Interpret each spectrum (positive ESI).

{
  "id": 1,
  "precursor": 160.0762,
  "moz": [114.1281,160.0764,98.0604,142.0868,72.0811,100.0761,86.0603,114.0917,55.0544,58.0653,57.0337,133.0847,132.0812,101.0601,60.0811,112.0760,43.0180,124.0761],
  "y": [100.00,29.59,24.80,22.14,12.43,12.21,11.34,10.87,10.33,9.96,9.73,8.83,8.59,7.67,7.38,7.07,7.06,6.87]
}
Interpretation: Tentative composition C10H10NO+. Energy setting: 50.

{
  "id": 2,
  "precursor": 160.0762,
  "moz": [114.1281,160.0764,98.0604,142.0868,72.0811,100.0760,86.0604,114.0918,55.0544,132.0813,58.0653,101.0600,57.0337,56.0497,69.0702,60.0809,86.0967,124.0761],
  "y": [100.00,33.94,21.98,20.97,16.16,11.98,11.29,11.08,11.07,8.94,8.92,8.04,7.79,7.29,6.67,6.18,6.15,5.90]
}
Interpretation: Tentative composition C10H10NO+. Energy setting: 50.

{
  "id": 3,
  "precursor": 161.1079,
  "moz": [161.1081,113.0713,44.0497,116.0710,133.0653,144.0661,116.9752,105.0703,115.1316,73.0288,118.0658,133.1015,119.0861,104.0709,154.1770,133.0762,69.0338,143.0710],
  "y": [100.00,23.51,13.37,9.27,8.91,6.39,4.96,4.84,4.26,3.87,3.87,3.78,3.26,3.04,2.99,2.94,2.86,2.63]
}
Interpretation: C10H13N2+; most likely C10H12N2 as [M+H]+. No structure assigned. Energy setting: 20.

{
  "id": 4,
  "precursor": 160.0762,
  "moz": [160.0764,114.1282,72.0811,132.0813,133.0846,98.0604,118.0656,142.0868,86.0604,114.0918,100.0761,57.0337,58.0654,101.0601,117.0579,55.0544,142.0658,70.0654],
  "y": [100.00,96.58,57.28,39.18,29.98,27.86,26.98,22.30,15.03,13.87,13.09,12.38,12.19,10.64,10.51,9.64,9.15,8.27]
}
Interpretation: C10H10NO+; most likely C10H9NO as [M+H]+. No structure assigned. Energy setting: 50.

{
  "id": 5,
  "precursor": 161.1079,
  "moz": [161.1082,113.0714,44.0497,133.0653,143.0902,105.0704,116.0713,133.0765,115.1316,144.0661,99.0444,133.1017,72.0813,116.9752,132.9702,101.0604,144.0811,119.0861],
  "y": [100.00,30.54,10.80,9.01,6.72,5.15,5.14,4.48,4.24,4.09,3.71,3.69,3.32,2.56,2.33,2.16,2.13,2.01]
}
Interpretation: Composition C10H13N2+; not identified further. This scan alone may not settle the call. Energy setting: 20.

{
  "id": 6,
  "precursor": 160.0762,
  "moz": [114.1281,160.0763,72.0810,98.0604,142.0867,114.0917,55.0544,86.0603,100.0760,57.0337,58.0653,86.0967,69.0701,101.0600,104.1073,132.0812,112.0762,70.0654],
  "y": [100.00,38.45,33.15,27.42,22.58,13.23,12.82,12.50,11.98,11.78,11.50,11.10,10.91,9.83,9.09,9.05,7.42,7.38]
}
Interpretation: Composition C10H10NO+; not identified further. Energy setting: 50.

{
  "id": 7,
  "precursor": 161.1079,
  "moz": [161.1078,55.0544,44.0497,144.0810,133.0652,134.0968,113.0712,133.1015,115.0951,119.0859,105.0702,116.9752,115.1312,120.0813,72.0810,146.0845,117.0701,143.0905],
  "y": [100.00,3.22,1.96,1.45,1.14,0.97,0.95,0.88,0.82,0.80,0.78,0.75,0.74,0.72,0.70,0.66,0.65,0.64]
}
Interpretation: C10H13N2+; most likely C10H12N2 as [M+H]+. No structure assigned. Estimated probability 0.86. Energy setting: 20.
Assigned peaks: m/z 44.0497 C2H6N+; m/z 55.0544 C4H7+; m/z 72.0810 C4H10N+ (loss of C6H3N); m/z 105.0702 C8H9+ (loss of C2H4N2); m/z 117.0701 C9H9+ (loss of CH4N2); m/z 119.0859 C9H11+ (loss of CH2N2); m/z 120.0813 C8H10N+ (loss of C2H3N); m/z 134.0968 C9H12N+ (loss of HCN); m/z 144.0810 C10H10N+ (loss of NH3); m/z 146.0845 C9H10N2+•; m/z 161.1078 C10H13N2+ (precursor)

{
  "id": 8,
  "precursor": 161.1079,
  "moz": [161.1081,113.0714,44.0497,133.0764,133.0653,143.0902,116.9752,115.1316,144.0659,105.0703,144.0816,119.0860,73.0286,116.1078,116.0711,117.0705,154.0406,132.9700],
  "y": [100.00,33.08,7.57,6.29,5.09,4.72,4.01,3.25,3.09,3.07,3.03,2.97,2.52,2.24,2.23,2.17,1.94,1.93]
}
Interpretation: Composition C10H13N2+; not identified further. This scan alone may not settle the call. Energy setting: 20.

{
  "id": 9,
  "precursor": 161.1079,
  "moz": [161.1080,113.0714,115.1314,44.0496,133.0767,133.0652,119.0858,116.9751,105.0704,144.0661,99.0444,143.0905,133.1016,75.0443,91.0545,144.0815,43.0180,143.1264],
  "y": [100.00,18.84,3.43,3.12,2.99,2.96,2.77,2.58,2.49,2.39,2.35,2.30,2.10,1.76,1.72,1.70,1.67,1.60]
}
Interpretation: Tentative composition C10H13N2+. Energy setting: 20.

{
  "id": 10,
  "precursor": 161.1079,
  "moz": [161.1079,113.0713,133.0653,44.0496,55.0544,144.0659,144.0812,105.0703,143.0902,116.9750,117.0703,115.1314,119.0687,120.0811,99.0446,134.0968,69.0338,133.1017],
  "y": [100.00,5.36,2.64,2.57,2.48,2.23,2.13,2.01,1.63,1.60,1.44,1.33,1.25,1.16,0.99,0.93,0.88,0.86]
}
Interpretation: C10H13N2+; most likely C10H12N2 as [M+H]+. No structure assigned. Energy setting: 20.

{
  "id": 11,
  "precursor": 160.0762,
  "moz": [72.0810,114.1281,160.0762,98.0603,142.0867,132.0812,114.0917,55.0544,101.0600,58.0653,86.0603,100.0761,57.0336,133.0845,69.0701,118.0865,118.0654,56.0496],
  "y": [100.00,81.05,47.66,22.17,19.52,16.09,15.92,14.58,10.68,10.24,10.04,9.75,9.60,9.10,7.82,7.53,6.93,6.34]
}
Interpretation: C10H10NO+; most likely C10H9NO as [M+H]+. No structure assigned. Energy setting: 50.

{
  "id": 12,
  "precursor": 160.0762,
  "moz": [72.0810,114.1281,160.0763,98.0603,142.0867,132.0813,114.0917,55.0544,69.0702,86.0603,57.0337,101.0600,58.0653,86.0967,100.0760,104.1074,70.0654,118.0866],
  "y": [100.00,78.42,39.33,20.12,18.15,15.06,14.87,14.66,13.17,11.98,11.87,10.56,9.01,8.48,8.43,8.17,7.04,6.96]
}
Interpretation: C10H10NO+; most likely C10H9NO as [M+H]+. No structure assigned. Energy setting: 50.

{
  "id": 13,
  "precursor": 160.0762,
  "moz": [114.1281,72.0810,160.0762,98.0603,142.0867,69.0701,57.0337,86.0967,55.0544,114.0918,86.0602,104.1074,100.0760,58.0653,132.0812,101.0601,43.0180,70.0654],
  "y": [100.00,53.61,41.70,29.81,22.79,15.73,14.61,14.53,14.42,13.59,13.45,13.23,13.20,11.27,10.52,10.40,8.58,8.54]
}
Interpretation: C10H10NO+; most likely C10H9NO as [M+H]+. No structure assigned. Energy setting: 50.

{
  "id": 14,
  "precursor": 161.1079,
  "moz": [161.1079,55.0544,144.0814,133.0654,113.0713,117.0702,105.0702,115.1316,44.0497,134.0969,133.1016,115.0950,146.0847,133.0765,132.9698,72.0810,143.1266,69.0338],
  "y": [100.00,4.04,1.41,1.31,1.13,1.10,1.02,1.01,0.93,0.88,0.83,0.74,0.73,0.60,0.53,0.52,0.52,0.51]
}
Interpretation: C10H13N2+; most likely C10H12N2 as [M+H]+. No structure assigned. Estimated probability 0.86. Energy setting: 20.
Assigned peaks: m/z 44.0497 C2H6N+; m/z 55.0544 C4H7+; m/z 72.0810 C4H10N+ (loss of C6H3N); m/z 105.0702 C8H9+ (loss of C2H4N2); m/z 117.0702 C9H9+ (loss of CH4N2); m/z 133.0765 C8H9N2+ (loss of C2H4); m/z 134.0969 C9H12N+ (loss of HCN); m/z 144.0814 C10H10N+ (loss of NH3); m/z 146.0847 C9H10N2+•; m/z 161.1079 C10H13N2+ (precursor)

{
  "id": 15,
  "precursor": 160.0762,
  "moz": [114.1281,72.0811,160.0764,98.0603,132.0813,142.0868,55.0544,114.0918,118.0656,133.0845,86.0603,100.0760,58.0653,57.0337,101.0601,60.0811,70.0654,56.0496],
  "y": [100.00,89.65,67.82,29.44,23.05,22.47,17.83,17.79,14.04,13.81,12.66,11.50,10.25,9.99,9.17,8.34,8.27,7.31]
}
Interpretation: C10H10NO+; most likely C10H9NO as [M+H]+. No structure assigned. Energy setting: 50.

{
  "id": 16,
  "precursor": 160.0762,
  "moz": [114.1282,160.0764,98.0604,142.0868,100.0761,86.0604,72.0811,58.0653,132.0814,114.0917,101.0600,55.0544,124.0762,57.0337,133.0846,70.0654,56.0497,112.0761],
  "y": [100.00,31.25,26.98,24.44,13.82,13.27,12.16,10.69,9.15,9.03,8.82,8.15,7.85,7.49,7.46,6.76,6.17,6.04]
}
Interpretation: Tentative composition C10H10NO+. Energy setting: 50.

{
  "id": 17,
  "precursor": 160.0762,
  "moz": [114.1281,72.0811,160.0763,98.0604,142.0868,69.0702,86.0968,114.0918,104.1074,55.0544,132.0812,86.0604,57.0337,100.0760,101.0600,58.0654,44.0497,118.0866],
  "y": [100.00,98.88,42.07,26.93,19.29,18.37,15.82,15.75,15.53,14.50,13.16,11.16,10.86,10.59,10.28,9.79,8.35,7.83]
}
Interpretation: C10H10NO+; most likely C10H9NO as [M+H]+. No structure assigned. Energy setting: 50.

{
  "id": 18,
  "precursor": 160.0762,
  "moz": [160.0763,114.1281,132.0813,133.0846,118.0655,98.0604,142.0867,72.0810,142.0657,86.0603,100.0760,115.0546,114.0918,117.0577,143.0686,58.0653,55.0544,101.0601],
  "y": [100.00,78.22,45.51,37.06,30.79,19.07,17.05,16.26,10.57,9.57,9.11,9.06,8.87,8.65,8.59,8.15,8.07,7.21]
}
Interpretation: C10H10NO+; most likely C10H9NO as [M+H]+. No structure assigned. Energy setting: 50.

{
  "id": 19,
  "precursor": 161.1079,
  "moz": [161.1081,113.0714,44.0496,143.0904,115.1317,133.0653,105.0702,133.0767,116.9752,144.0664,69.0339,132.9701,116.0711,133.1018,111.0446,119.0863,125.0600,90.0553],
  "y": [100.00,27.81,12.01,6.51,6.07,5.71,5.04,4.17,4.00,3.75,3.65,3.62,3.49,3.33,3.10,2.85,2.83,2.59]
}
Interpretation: Composition C10H13N2+; not identified further. This scan alone may not settle the call. Energy setting: 20.

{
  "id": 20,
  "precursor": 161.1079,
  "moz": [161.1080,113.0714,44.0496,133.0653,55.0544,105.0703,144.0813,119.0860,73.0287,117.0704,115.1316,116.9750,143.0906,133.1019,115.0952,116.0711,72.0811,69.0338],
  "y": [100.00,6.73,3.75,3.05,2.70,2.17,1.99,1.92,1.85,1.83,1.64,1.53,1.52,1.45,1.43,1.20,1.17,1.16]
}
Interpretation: Composition C10H13N2+; not identified further. This scan alone may not settle the call. Energy setting: 20.

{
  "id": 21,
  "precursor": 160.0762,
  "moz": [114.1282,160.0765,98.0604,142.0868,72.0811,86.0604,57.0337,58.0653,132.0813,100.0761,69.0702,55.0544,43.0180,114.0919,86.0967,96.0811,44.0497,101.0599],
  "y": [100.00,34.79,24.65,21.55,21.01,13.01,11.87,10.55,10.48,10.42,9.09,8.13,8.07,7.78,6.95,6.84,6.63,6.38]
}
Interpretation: C10H10NO+; most likely C10H9NO as [M+H]+. No structure assigned. Energy setting: 50.

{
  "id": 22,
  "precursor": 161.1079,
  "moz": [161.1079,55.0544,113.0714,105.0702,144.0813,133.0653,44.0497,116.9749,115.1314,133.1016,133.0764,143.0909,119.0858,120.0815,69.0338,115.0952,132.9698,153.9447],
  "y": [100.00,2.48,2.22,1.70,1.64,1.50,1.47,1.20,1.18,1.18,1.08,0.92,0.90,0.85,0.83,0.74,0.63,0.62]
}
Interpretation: Composition C10H13N2+; not identified further. Energy setting: 20.

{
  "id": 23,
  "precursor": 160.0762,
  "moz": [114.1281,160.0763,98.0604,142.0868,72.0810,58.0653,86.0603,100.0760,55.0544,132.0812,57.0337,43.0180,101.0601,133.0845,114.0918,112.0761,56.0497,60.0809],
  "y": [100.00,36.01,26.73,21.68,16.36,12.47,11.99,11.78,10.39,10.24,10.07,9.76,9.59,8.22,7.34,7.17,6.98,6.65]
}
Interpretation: C10H10NO+; most likely C10H9NO as [M+H]+. No structure assigned. Energy setting: 50.

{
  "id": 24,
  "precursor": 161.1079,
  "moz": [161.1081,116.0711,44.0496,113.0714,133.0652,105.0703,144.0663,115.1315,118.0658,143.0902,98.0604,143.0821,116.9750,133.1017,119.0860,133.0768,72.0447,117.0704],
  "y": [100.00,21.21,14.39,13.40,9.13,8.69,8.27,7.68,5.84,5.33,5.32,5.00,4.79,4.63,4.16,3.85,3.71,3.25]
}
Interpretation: C10H13N2+; most likely C10H12N2 as [M+H]+. No structure assigned. Energy setting: 20.

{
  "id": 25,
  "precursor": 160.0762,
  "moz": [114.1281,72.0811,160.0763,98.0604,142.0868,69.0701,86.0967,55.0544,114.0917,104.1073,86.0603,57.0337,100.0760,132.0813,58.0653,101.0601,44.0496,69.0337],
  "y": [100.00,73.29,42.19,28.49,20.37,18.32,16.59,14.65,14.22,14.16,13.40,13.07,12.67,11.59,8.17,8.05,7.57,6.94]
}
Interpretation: C10H10NO+; most likely C10H9NO as [M+H]+. No structure assigned. Energy setting: 50.

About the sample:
Instrument: Thermo Orbitrap Exploris 480
Study design: Fecal samples from ME/CFS patients and healthy controls were analysed with a fast targeted LC-MS method for bacterial indole derivatives of tryptophan degradation. The study asks whether indole diversity can separate patients from controls.
This injection: clinical group: ME/CFS patient; extract: 50% methanol, C18 solid phase extraction; material: feces; chromatography: Reversed phase; CORTECS UPLC T3 (50 x 2.1mm, 1.6um); sample source: Fecal sample
Project: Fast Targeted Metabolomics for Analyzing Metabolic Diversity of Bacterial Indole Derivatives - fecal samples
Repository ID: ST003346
